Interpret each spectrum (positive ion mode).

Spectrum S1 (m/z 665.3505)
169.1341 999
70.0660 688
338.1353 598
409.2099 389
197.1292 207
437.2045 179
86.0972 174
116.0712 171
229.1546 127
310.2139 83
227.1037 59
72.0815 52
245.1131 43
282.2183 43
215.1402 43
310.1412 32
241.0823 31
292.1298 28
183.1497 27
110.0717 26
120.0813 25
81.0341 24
Fragments with one fitting formula: 169.1341 C9H17N2O+, 116.0712 C5H10NO2+, 86.0972 C5H12N+, 72.0815 C4H10N+, 70.0660 C4H8N+. Possible markers: 86.0972 (leucine or isoleucine immonium), 70.0660 (proline immonium). Elutes at 518 s.

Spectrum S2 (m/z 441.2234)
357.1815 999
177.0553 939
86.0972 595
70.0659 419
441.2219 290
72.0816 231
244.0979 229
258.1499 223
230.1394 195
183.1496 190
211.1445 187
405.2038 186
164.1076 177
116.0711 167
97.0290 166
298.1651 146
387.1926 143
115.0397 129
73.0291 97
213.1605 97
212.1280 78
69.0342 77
Mass differences fit 2 H2O to 405.2038. Fragments with one fitting formula: 164.1076 C10H14NO+, 116.0711 C5H10NO2+, 115.0397 C5H7O3+, 97.0290 C5H5O2+, 86.0972 C5H12N+, 73.0291 C3H5O2+, 72.0816 C4H10N+, 70.0659 C4H8N+, 69.0342 C4H5O+. Possible markers: 86.0972 (leucine or isoleucine immonium), 70.0659 (proline immonium). Elutes at 517 s.

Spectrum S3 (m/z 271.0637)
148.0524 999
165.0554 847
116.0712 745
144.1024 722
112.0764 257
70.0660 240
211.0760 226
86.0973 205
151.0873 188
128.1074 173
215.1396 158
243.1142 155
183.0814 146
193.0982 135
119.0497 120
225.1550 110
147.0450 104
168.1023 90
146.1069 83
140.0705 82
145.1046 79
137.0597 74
Fragments with one fitting formula: 70.0660 C4H8N+. Possible markers: 70.0660 (proline immonium). Elutes at 517 s.

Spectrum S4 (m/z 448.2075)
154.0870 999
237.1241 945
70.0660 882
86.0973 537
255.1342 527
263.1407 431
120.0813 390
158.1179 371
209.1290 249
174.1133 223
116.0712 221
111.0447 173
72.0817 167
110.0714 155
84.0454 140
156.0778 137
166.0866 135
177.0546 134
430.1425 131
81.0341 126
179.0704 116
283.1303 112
Ranked ion formulas (unconfirmed): C22H30N3O7+ (93% of fragment height). Top candidate: [M+H]+ of C22H29N3O7. If C22H30N3O7+: peaks explained: 283.1303 C13H19N2O5+, 263.1407 C14H19N2O3+, 255.1342 C12H19N2O4+, 237.1241 C12H17N2O3+, 209.1290 C11H17N2O2+, 179.0704 C10H11O3+, 177.0546 C10H9O3+, 174.1133 C8H16NO3+, 166.0866 C9H12NO2+, 158.1179 C8H16NO2+, 156.0778 C6H10N3O2+, 154.0870 C8H12NO2+, 120.0813 C8H10N+, 116.0712 C5H10NO2+, 111.0447 C6H7O2+, 110.0714 C5H8N3+, 86.0973 C5H12N+, 84.0454 C4H6NO+, 81.0341 C5H5O+, 72.0817 C4H10N+, 70.0660 C4H8N+. Elutes at 518 s.

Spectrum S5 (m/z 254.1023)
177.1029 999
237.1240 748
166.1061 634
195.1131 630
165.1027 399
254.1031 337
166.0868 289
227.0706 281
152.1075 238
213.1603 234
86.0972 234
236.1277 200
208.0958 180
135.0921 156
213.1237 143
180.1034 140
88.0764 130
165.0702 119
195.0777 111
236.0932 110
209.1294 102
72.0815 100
Best ion formula, uncertain: C12H16NO5+. This ion alone may not settle the call. Some main peaks are unassigned, so the spectrum may be mixed. Elutes at 518 s.

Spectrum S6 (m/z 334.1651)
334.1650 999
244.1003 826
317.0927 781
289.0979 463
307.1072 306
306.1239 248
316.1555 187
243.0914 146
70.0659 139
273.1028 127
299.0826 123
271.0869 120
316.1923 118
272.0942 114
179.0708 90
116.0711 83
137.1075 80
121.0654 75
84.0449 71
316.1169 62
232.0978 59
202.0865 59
Likely metal adduct ion. Elutes at 517 s.

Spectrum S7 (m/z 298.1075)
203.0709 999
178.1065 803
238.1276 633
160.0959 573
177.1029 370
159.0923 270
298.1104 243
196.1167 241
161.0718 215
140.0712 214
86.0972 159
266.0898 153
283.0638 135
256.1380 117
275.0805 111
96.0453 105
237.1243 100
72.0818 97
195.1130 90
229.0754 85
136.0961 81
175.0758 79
Best ion formula, uncertain: C17H16NO4+. Some main peaks are unassigned, so the spectrum may be mixed. Elutes at 517 s.

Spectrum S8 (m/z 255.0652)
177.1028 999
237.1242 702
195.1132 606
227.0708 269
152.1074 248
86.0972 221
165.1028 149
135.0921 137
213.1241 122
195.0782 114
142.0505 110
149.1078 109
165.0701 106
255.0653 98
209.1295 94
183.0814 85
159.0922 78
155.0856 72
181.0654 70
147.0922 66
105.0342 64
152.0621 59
Mass differences fit CO to 227.0708. Fragments with one fitting formula: 147.0922 C9H11N2+, 135.0921 C8H11N2+, 86.0972 C5H12N+. Possible markers: 86.0972 (leucine or isoleucine immonium). Elutes at 518 s.

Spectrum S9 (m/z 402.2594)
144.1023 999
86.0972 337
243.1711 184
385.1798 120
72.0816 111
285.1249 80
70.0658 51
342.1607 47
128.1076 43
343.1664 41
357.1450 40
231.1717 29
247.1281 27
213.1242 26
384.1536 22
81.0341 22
Ion C19H36N3O6+, likely [M+H]+ of C19H35N3O6; structure open. Elutes at 518 s.
Peak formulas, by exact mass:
70.0658: C4H8N+
72.0816: C4H10N+
86.0972: C5H12N+
128.1076: C7H14NO+
144.1023: C7H14NO2+
243.1711: C12H23N2O3+

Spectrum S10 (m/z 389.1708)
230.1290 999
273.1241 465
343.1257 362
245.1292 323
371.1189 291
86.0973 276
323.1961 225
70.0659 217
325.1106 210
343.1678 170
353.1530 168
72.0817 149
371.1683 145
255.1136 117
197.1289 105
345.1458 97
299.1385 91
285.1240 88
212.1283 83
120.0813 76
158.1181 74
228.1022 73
Best ion formula, uncertain: C20H25N2O6+. Possibly formed in the source. Elutes at 518 s.

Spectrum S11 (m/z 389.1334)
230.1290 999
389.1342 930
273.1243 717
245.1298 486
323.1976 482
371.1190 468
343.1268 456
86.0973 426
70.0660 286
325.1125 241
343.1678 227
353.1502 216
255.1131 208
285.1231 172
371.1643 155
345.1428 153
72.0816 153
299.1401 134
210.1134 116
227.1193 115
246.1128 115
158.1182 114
Fragments with one fitting formula: 158.1182 C8H16NO2+, 86.0973 C5H12N+, 72.0816 C4H10N+, 70.0660 C4H8N+. Possible markers: 86.0973 (leucine or isoleucine immonium), 70.0660 (proline immonium). Elutes at 516 s.

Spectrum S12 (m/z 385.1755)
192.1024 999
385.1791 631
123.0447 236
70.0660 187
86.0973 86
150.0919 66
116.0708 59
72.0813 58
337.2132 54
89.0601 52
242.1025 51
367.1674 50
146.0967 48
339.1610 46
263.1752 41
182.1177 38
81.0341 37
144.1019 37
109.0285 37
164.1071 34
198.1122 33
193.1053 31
Ion C21H25N2O5+, likely [M+H]+ of C21H24N2O5; structure open. Class: Carboxylic acids and derivatives. Elutes at 518 s.
Peak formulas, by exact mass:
70.0660: C4H8N+
72.0813: C4H10N+
86.0973: C5H12N+
116.0708: C5H10NO2+
123.0447: C7H7O2+
146.0967: C10H12N+
150.0919: C9H12NO+
192.1024: C11H14NO2+
242.1025: C11H16NO5+
367.1674: C21H23N2O4+
385.1791: precursor

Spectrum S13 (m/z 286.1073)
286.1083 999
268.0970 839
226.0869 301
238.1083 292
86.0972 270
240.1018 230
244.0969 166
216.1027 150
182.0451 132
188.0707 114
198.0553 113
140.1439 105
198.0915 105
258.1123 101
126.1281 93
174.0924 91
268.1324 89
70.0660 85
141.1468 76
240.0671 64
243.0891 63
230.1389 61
Ion C16H16NO4+, likely [M+H]+ of C16H15NO4; structure open. Elutes at 517 s.

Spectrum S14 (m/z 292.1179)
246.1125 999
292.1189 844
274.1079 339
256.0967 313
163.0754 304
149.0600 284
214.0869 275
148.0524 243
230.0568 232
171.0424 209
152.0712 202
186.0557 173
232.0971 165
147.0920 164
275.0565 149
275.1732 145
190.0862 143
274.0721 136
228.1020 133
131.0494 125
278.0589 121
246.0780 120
Ion formula C15H18NO5+; adduct and structure open. Elutes at 517 s.
Peak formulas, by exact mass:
131.0494: C9H7O+
148.0524: C9H8O2+•
149.0600: C9H9O2+
152.0712: C8H10NO2+
163.0754: C10H11O2+
186.0557: C11H8NO2+
190.0862: C11H12NO2+
214.0869: C13H12NO2+
228.1020: C14H14NO2+
232.0971: C13H14NO3+
246.0780: C13H12NO4+
274.1079: C15H16NO4+
292.1189: precursor

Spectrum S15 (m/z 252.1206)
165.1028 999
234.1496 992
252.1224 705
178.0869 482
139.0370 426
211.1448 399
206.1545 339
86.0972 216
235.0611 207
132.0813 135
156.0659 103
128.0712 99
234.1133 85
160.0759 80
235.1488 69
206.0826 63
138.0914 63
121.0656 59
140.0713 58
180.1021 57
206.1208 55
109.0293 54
Fragments with one fitting formula: 156.0659 C7H10NO3+, 140.0713 C7H10NO2+, 128.0712 C6H10NO2+, 86.0972 C5H12N+. Possible markers: 86.0972 (leucine or isoleucine immonium). Elutes at 517 s.

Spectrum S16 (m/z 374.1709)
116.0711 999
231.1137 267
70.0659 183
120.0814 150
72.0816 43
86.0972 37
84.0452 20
[M+H]+ of C19H23N3O5; a weak lead is O=C1CCC(C(=O)NC(Cc2ccccc2)C(=O)N2CCCC2C(=O)O)N1 or something close to it. Elutes at 517 s.
Peak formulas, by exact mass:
70.0659: C4H8N+
72.0816: C4H10N+
116.0711: C5H10NO2+
120.0814: C8H10N+
231.1137: C13H15N2O2+
Possible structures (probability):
O=C1CCC(C(=O)NC(Cc2ccccc2)C(=O)N2CCCC2C(=O)O)N1 as [M+H]+: 0.62
Glu-Phe-Pro, NC(CCC(=O)O)C(=O)NC(Cc1ccccc1)C(=O)N1CCCC1C(=O)O as [M+H-H2O]+: 0.08
something else: 0.30

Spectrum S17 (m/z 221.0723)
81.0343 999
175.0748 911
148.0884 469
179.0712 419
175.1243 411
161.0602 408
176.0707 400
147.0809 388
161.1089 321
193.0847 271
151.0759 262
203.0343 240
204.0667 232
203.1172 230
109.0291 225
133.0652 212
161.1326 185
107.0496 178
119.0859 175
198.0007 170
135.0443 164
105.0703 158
Fragments with one fitting formula: 119.0859 C9H11+, 107.0496 C7H7O+, 105.0703 C8H9+, 81.0343 C5H5O+. Elutes at 518 s.

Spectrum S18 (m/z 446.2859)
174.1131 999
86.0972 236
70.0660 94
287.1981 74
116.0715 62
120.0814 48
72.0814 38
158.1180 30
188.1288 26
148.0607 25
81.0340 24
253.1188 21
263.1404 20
Fragments with one fitting formula: 174.1131 C8H16NO3+, 116.0715 C5H10NO2+, 86.0972 C5H12N+, 70.0660 C4H8N+. Possible markers: 86.0972 (leucine or isoleucine immonium). Ranked ion formulas (unconfirmed): C21H40N3O7+ (80% of fragment height). Elutes at 518 s.

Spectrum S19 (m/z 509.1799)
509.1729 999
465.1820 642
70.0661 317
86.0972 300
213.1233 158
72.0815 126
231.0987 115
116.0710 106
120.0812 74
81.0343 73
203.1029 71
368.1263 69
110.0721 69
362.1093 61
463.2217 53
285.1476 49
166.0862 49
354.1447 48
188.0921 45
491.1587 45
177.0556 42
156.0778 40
Fragments with one fitting formula: 156.0778 C6H10N3O2+, 120.0812 C8H10N+, 116.0710 C5H10NO2+, 110.0721 C5H8N3+, 86.0972 C5H12N+, 81.0343 C5H5O+, 72.0815 C4H10N+. Possible markers: 86.0972 (leucine or isoleucine immonium). Elutes at 518 s.

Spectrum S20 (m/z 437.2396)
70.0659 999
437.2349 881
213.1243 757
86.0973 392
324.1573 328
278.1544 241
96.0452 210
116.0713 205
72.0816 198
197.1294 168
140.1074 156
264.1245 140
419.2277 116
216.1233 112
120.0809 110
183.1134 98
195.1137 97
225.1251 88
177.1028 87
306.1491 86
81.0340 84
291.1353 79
Fragments with one fitting formula: 140.1074 C8H14NO+, 120.0809 C8H10N+, 116.0713 C5H10NO2+, 96.0452 C5H6NO+, 86.0973 C5H12N+, 81.0340 C5H5O+, 72.0816 C4H10N+, 70.0659 C4H8N+. Possible markers: 86.0973 (leucine or isoleucine immonium), 70.0659 (proline immonium). Ranked ion formulas (unconfirmed): C21H33N4O6+ (96% of fragment height). Elutes at 517 s.

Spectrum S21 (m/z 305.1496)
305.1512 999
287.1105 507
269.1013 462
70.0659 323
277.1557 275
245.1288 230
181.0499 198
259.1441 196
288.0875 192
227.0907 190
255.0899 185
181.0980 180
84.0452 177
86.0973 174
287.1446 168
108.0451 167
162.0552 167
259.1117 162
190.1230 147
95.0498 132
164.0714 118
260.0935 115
Best ion formula, uncertain: C16H21N2O4+. Elutes at 516 s.
Peak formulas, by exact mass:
70.0659: C4H8N+
84.0452: C4H6NO+
86.0973: C5H12N+
95.0498: C6H7O+
108.0451: C6H6NO+
162.0552: C9H8NO2+
164.0714: C9H10NO2+
181.0499: C9H9O4+
181.0980: C9H13N2O2+
190.1230: C12H16NO+
245.1288: C14H17N2O2+
255.0899: C15H13NO3+•
260.0935: C14H14NO4+
277.1557: C15H21N2O3+
305.1512: precursor

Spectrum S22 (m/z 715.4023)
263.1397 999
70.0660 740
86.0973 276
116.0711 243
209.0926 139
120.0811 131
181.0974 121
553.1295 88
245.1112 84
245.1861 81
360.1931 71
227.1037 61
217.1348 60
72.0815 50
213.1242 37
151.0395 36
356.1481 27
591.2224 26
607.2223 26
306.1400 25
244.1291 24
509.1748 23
Fragments with one fitting formula: 120.0811 C8H10N+, 116.0711 C5H10NO2+, 86.0973 C5H12N+, 72.0815 C4H10N+, 70.0660 C4H8N+. Possible markers: 86.0973 (leucine or isoleucine immonium), 70.0660 (proline immonium). Elutes at 518 s.

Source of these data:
Source given for the study: cereal vinegar sediment (food)
Acquired on: Q Exactive HF-X
Study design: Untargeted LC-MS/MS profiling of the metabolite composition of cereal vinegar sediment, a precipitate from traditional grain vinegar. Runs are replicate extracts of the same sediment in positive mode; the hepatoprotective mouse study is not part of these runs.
Material: cereal vinegar sediment
Method: positive mode, HSS T3, Q Exactive HF-X
Extract: 80% methanol
Data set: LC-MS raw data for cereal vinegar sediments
